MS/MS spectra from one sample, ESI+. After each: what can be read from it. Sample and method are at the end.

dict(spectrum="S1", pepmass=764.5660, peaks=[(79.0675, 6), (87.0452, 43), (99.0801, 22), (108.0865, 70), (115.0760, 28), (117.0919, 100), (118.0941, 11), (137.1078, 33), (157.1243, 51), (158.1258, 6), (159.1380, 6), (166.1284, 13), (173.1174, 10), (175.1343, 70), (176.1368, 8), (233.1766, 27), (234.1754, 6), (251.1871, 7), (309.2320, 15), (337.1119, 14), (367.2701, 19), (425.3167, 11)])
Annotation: Tentatively the lipid PC O-36:6 (C44H78NO7P, [M+H]+). A better scan would help confirm this. Estimated probability 0.64. Observed at 579 s.
Peak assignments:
- 87.0452 C4H7O2+
- 99.0801 C6H11O+
- 115.0760 C6H11O2+
- 117.0919 C6H13O2+
- 159.1380 C9H19O2+
- 173.1174 C9H17O3+
- 425.3167 C25H46O3P+

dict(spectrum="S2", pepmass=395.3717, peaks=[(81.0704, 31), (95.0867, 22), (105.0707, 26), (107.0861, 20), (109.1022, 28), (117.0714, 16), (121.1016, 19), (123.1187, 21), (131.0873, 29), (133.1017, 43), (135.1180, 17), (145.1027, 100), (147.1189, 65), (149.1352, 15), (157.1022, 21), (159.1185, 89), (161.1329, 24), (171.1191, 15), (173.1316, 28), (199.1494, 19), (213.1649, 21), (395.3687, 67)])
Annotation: Ion formula probably C29H47+. Class: Steroids and steroid derivatives. A better scan would help confirm this. Estimated probability 0.85. Observed at 556 s.
Chance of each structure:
- Ikshusterol, CCC(CCC(C)C1CCC2C3C(O)C=C4CC(O)CCC4(C)C3CCC12C)C(C)C as [M+H-2H2O]+ (15%)
- Stigmast-4-ene-3,6-diol, CCC(CCC(C)C1CCC2C3CC(O)C4=CC(O)CCC4(C)C3CCC12C)C(C)C as [M+H-2H2O]+ (4%)
- CCC(CCC(C)C1CCC2C3C=CC4=CC=CCC4(C)C3CCC12C)C(C)C as [M+H]+ (3%)
- not listed (78%)
Peak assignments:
- 81.0704 C6H9+
- 95.0867 C7H11+
- 105.0707 C8H9+
- 107.0861 C8H11+
- 109.1022 C8H13+
- 117.0714 C9H9+
- 121.1016 C9H13+
- 133.1017 C10H13+
- 135.1180 C10H15+
- 157.1022 C12H13+
- 161.1329 C12H17+
- 173.1316 C13H17+
- 199.1494 C15H19+ (loss of C14H28)
- 213.1649 C16H21+ (loss of C13H26)
- 395.3687 precursor

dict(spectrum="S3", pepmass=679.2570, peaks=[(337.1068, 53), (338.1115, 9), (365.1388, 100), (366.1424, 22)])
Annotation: Ranked ion formulas (unconfirmed): C33H43O15+ (score 0.27, explains 96%). Observed at 582 s.

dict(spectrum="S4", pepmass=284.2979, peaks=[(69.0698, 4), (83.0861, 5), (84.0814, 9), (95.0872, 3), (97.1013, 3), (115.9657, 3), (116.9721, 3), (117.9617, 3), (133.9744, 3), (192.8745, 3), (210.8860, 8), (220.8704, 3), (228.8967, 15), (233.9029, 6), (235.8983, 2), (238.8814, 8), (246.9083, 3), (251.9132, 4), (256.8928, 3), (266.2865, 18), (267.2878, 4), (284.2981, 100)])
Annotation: Losses from the precursor: H2O to 266.2865. Small ions: 97.1013 C7H13+, 84.0814 C5H10N+, 83.0861 C6H11+, 69.0698 C5H9+. Observed at 561 s.

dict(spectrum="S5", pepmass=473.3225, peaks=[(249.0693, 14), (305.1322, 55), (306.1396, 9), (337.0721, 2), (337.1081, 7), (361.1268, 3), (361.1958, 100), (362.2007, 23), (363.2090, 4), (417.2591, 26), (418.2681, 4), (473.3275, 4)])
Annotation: C29H46O3P+; most likely C29H45O3P as [M+H]+. No structure assigned. Class: Benzene and substituted derivatives. A better scan would help confirm this. Estimated probability 0.84. Observed at 558 s.
Chance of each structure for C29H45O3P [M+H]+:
- CC(C)(C)c1ccc(OP(C)(=O)Oc2ccc(C(C)(C)C)cc2C(C)(C)C)c(C(C)(C)C)c1 (20%)
- bis(2,4-ditert-butylphenyl) methyl phosphite, COP(Oc1ccc(C(C)(C)C)cc1C(C)(C)C)Oc1ccc(C(C)(C)C)cc1C(C)(C)C (11%)
- Cc1cc(C(C)(C)C)c(OP(O)Oc2ccc(C(C)(C)C)cc2C(C)(C)C)c(C(C)(C)C)c1 (9%)
- not listed (60%)
Peak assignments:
- 305.1322 C17H22O3P+ (loss of C12H24)
- 361.1958 C21H30O3P+ (loss of C8H16)
- 363.2090 C21H32O3P+ (loss of C8H14)

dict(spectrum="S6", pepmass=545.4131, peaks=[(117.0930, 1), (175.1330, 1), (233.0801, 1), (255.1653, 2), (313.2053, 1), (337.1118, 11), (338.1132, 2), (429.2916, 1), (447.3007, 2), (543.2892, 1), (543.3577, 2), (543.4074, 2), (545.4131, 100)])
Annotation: Ion formula probably C32H58NaO5+. Another ion of the same compound would help confirm this. Observed at 475 s.

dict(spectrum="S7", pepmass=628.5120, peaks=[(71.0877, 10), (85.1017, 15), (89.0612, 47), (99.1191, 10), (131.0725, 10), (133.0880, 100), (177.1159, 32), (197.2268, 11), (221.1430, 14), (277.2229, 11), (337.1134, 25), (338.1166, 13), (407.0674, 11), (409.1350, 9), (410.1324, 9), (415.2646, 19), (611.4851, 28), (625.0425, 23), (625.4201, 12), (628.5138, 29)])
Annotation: Losses from the precursor: NH3 to 611.4851. Small ions: 89.0612 C4H9O2+, 85.1017 C6H13+. Observed at 470 s.

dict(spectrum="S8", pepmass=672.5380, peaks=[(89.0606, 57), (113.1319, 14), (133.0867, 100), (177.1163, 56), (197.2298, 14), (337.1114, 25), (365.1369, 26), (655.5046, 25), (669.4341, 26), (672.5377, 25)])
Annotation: Ion formula probably C38H74NO8+. A better scan would help confirm this. Estimated probability 0.71. Observed at 482 s.
Peak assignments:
- 113.1319 C8H17+
- 655.5046 C38H71O8+ (loss of NH3)
- 672.5377 precursor

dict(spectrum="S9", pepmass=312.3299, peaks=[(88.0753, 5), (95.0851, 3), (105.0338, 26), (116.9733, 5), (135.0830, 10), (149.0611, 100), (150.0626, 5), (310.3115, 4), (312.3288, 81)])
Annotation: Ion formula probably C20H42NO+. A better scan would help confirm this. Observed at 535 s.

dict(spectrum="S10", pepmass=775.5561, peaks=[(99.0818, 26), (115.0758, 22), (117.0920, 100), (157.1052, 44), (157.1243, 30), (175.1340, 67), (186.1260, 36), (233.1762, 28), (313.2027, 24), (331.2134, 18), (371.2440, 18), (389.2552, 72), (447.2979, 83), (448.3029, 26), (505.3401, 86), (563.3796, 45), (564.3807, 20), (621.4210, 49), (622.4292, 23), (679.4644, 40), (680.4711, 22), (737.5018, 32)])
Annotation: Small ions: 99.0818 C6H11O+. Observed at 577 s.

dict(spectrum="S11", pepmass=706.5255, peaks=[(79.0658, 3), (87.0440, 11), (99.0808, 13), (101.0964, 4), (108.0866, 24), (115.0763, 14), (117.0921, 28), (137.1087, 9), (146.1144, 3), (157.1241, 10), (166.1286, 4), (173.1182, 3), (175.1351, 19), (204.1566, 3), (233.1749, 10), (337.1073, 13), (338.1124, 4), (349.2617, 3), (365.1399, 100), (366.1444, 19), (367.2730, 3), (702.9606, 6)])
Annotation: Small ions: 137.1087 C8H13N2+, 87.0440 C4H7O2+. Observed at 554 s.

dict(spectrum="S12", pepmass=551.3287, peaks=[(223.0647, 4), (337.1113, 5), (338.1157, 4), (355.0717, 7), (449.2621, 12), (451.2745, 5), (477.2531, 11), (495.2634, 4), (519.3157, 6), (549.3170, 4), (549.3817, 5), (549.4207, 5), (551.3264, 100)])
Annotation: C33H44FN2O4+; most likely C33H43FN2O4 as [M+H]+. No structure assigned. A better scan would help confirm this. Estimated probability 0.71. Observed at 507 s.
Chance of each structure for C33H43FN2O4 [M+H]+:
- Cc1nc2c(cc(C3CCC(C)(C)CC3)n2C)c(-c2cc(F)c3c(c2C)CCCO3)c1C(OC(C)(C)C)C(=O)O (27%)
- not listed (73%)
Peak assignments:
- 223.0647 C14H8FN2+
- 338.1157 C20H17FNO3+
- 477.2531 C29H34FN2O3+ (loss of C4H10O)
- 495.2634 C29H36FN2O4+ (loss of C4H8)
- 519.3157 C32H43N2O4+ (loss of CHF)
- 551.3264 precursor

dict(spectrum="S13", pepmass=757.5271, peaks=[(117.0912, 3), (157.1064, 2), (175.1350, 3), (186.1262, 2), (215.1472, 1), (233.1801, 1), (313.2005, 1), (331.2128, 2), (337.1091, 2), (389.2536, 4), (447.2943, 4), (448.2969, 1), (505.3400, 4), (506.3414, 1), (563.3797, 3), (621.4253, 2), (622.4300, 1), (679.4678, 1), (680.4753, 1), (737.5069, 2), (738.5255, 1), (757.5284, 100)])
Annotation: Ion formula probably C42H75N2NaO6P+. Another ion of the same compound would help confirm this. Estimated probability 0.88. Observed at 564 s.
Peak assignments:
- 117.0912 C6H13O2+
- 757.5284 precursor

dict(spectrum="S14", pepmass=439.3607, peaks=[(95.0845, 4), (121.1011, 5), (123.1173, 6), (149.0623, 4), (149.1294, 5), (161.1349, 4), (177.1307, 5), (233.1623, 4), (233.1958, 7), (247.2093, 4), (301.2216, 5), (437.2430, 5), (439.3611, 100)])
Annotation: Ion formula C30H47O2+; adduct and structure open. A better scan would help confirm this. Observed at 547 s.

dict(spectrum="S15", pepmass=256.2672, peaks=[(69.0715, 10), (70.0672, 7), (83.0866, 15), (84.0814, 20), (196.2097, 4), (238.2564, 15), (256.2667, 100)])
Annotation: Losses from the precursor: H2O to 238.2564. Small ions: 83.0866 C6H11+, 69.0715 C5H9+. Observed at 525 s.

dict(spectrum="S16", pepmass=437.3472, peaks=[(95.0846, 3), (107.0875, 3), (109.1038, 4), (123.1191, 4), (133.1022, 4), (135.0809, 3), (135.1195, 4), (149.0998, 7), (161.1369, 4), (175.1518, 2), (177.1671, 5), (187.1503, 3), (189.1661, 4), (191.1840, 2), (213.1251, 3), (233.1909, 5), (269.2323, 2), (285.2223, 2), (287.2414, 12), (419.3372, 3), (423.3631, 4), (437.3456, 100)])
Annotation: Ion formula C30H45O2+; adduct and structure open. A better scan would help confirm this. Observed at 535 s.

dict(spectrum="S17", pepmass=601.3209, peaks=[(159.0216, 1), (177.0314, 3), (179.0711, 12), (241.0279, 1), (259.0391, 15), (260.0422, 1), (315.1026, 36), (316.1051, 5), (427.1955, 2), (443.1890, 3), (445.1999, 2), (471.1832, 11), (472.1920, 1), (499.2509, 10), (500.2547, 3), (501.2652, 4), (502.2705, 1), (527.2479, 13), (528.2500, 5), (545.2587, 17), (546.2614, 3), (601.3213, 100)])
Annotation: Losses from the precursor: C4H8 to 545.2587. Ranked ion formulas (unconfirmed): C30H49O12+ (score 0.28, explains 95%). Observed at 493 s.

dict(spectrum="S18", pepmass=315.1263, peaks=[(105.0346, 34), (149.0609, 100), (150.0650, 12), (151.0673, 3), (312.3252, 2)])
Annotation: Likely Diethylene glycol dibenzoate, O=C(OCCOCCOC(=O)c1ccccc1)c1ccccc1 or a close isomer (C18H18O5, [M+H]+). Estimated probability 0.89. Observed at 543 s.
Chance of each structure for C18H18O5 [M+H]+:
- Diethylene glycol dibenzoate, O=C(OCCOCCOC(=O)c1ccccc1)c1ccccc1 (45%)
- not listed (55%)
Peak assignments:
- 105.0346 C7H5O+
- 149.0609 C9H9O2+ (loss of C9H10O3)

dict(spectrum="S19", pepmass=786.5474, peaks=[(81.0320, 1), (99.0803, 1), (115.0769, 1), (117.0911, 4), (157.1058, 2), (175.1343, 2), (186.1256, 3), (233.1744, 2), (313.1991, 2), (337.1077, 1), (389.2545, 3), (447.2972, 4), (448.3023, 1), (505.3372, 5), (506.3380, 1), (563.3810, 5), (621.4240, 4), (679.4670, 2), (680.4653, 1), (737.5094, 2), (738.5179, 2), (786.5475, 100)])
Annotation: Tentatively the lipid PC O-36:6 (C44H78NO7P, [M+Na]+). Another ion of the same compound would help confirm this. Estimated probability 0.67. Observed at 580 s.
Peak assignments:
- 99.0803 C6H11O+
- 115.0769 C6H11O2+
- 117.0911 C6H13O2+
- 233.1744 C12H25O4+
- 786.5475 precursor

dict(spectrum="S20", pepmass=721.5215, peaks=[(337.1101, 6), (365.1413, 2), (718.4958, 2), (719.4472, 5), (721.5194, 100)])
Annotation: Ion formula probably C40H74NaO9+. Another ion of the same compound would help confirm this. Observed at 482 s.

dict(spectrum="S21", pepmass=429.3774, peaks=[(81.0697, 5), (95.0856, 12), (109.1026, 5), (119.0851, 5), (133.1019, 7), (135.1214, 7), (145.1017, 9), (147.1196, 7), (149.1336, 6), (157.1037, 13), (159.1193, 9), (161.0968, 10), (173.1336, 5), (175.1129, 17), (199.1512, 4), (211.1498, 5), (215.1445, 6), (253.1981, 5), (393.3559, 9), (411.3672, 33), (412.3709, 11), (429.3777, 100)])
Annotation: Losses from the precursor: H2O to 411.3672, 2 H2O to 393.3559. Small ions: 149.1336 C11H17+, 109.1026 C8H13+. Ranked ion formulas (unconfirmed): C26H53O2S+ (score 0.11, explains 92%). Observed at 566 s.

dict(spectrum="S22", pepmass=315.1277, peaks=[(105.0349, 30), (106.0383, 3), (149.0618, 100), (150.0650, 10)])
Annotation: Ion formula probably C18H19O5+. Some main peaks are unassigned, so the spectrum may be mixed. Observed at 502 s.

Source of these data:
Source: Homo sapiens
Mass spectrometer: maXis
Preparation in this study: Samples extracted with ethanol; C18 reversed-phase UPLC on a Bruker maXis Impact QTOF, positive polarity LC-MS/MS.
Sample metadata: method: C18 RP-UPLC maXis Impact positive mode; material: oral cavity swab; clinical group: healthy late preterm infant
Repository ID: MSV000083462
